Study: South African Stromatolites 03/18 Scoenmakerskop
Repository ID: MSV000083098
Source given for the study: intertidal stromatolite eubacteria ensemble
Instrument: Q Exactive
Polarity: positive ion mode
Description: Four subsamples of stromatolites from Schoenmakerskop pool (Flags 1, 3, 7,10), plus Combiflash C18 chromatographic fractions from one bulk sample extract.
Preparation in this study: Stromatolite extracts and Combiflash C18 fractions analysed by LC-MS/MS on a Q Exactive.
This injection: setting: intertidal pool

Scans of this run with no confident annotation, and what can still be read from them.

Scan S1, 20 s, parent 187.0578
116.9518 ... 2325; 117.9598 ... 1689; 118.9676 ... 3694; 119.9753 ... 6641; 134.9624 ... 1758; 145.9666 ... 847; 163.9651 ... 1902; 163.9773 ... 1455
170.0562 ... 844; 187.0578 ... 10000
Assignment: Reads as inorganic or metal-containing ion.

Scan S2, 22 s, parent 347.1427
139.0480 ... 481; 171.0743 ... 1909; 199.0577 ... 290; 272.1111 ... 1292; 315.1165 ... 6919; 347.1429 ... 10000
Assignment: Precursor loses CH4O to 315.1165, C2H5NO2 to 272.1111. Formula candidates: C12H24N2NaO8+ (82% of fragment height). The first would be C12H24N2O8 as [M+Na]+. Under C12H24N2NaO8+: fragment formulas: 315.1165 C11H20N2NaO7+, 272.1111 C10H19NNaO6+, 199.0577 C7H12NaO5+, 171.0743 C5H12N2NaO3+, 139.0480 C4H8N2NaO2+.

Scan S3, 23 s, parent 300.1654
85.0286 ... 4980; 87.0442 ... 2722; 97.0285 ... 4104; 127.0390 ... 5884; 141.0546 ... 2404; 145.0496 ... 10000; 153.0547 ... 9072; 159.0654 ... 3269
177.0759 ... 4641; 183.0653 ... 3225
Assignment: By mass alone: 97.0285 C5H5O2+, 87.0442 C4H7O2+, 85.0286 C4H5O2+.

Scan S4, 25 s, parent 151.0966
87.0042 ... 389; 89.0598 ... 10000 = C4H9O2+ (C2H6O2 lost); 100.0244 ... 1045; 105.0034 ... 543; 128.0193 ... 2219; 146.0302 ... 376; 151.0956 ... 1119 = precursor
Assignment: Likely Triethylene glycol, OCCOCCOCCO (C6H14O4, [M+H]+). Likely class: Organooxygen compounds.
Candidates for C6H14O4 [M+H]+, with the chance of each: Triethylene glycol, OCCOCCOCCO (0.80); something else (0.20)

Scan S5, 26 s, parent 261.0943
98.9755 ... 230; 116.9859 ... 308; 158.0124 ... 346; 229.0684 ... 6665 = C8H14NaO6+ (CH4O lost); 237.9082 ... 1242; 261.0946 ... 10000 = precursor
Assignment: Likely formula C9H18O7 ([M+Na]+, ion C9H18NaO7+). This scan alone may not settle the call.

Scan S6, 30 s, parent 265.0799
139.0366 ... 612 = C5H8NaO3+ (C5H6N2O2 lost); 149.0323 ... 7295 = C5H6N2NaO2+ (C5H8O3 lost); 201.0184 ... 1108; 219.0291 ... 543; 224.0351 ... 285; 265.0798 ... 10000 = precursor
Assignment: [M+Na]+ of C10H14N2O5; a weak lead is Thymidine, Cc1cn(C2CC(O)C(CO)O2)c(=O)[nH]c1=O or something close to it. Likely class: Pyrimidine nucleosides.
Candidates for C10H14N2O5 [M+Na]+, with the chance of each: Thymidine, Cc1cn(C2CC(O)C(CO)O2)c(=O)[nH]c1=O (0.31); something else (0.69)

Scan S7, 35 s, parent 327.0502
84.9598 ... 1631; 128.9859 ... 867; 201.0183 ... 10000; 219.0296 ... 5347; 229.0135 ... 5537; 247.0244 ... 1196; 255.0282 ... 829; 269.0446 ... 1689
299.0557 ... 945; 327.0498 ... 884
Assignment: Reads as metal adduct ion.

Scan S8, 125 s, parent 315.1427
105.0333 ... 460 = C7H5O+; 117.0521 ... 80; 149.0599 ... 2350 = C9H9O2+ (C4H15NaO5 lost); 169.0837 ... 1095 = C7H14NaO3+ (C6H10O4 lost); 190.0407 ... 72; 232.9283 ... 175; 250.9021 ... 89; 250.9388 ... 105
315.1416 ... 10000 = precursor
Assignment: Best ion formula, uncertain: C13H24NaO7+. This ion alone may not settle the call.
